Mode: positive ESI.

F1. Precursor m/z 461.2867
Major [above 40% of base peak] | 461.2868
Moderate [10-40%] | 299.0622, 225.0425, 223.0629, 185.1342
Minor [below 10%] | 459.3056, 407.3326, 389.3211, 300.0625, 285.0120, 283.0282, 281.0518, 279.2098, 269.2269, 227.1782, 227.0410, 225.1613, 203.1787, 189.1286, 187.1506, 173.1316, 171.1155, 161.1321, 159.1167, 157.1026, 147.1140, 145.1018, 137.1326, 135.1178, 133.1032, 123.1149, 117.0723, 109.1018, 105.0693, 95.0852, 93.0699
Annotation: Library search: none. No confident formula. By mass alone: 173.1316 C13H17+, 161.1321 C12H17+, 159.1167 C12H15+, 145.1018 C11H13+, 137.1326 C10H17+, 109.1018 C8H13+, 105.0693 C8H9+, 95.0852 C7H11+, 93.0699 C7H9+. Retention time: 8.0 min.

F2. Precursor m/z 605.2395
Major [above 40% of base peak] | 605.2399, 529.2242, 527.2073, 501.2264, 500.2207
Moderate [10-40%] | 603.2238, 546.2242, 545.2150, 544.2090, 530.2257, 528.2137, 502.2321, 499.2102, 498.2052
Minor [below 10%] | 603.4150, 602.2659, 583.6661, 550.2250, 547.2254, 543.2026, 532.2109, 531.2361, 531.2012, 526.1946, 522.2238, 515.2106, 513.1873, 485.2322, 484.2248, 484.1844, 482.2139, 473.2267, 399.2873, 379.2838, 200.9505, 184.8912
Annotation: C35H33N4O6+; most likely C35H32N4O6 as [M+H]+. No structure assigned. This scan alone may not settle the call. Confidence 0.70. Retention time: 8.3 min.
Assigned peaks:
- 484.1844 = C28H26N3O5+ (loss of C7H7NO)
- 498.2052 = C34H28NO3+ (loss of CH5N3O3)
- 499.2102 = C31H31O6+ (loss of C4H2N4)
- 500.2207 = C34H30NO3+ (loss of CH3N3O3)
- 522.2238 = C31H30N4O4+•
- 526.1946 = C30H28N3O6+ (loss of C5H5N)
- 527.2073 = C33H27N4O3+ (loss of C2H6O3)
- 528.2137 = C30H30N3O6+ (loss of C5H3N)
- 529.2242 = C33H29N4O3+ (loss of C2H4O3)
- 531.2012 = C32H27N4O4+ (loss of C3H6O2)
- 532.2109 = C34H30NO5+ (loss of CH3N3O)
- 543.2026 = C33H27N4O4+ (loss of C2H6O2)
- 544.2090 = C33H28N4O4+•
- 546.2242 = C33H30N4O4+•
- 605.2399 = precursor

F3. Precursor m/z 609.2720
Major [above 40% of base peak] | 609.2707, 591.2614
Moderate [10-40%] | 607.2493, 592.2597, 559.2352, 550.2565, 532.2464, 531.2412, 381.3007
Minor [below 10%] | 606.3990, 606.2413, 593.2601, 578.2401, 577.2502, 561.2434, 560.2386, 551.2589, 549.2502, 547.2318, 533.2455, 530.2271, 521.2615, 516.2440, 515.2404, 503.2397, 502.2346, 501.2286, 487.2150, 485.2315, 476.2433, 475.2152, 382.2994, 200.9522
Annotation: Best ion formula, uncertain: C35H37N4O6+. Confidence 0.54. Retention time: 8.4 min.
Assigned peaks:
- 476.2433 = C29H34NO5+ (loss of C6H3N3O)
- 502.2346 = C29H32N3O5+ (loss of C6H5NO)
- 530.2271 = C30H32N3O6+ (loss of C5H5N)
- 547.2318 = C33H31N4O4+ (loss of C2H6O2)
- 549.2502 = C33H33N4O4+ (loss of C2H4O2)
- 559.2352 = C34H31N4O4+ (loss of CH6O2)
- 591.2614 = C35H35N4O5+ (loss of H2O)
- 609.2707 = precursor

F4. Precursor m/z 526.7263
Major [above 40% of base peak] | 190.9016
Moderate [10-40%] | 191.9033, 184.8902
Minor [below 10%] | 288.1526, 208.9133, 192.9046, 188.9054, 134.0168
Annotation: Likely inorganic or metal-containing ion. Confidence 0.80. Retention time: 10.5 min.

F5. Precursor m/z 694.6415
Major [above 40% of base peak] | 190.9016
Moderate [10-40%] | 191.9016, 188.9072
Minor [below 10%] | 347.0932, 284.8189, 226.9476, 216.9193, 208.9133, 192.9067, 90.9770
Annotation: Likely inorganic or metal-containing ion. Confidence 0.80. Retention time: 10.6 min.

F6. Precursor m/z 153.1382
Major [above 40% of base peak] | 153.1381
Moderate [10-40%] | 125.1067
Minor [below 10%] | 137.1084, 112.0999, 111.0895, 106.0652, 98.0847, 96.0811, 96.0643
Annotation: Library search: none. No confident formula. Precursor loses C2H4 to 125.1067. By mass alone: 125.1067 C7H13N2+, 96.0811 C6H10N+. Retention time: 11.7 min.

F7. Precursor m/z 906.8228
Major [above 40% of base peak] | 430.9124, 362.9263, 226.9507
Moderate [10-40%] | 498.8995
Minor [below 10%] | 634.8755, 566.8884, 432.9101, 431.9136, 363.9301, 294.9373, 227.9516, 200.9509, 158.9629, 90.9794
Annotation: Likely salt cluster ion: C13H13O26Na14+. Confidence 0.90. Retention time: 12.2 min.

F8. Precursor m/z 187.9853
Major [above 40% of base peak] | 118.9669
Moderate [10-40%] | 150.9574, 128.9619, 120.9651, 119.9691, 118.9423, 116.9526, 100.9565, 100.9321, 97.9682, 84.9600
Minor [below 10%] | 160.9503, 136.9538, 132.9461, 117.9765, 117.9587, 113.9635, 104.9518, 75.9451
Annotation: Likely inorganic or metal-containing ion. Confidence 0.80. Retention time: 13.2 min.

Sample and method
Organism or sample type: Sargassum
Mass spectrometer: maXis
Preparation in this study: 50% methanol/water extracts of dried seaweed; LC-MS/MS on a Bruker maXis qTOF.
Extract: 50% methanol/water
Material: seaweed thallus
Study: Macroalgae samples from Kona, HI
Repository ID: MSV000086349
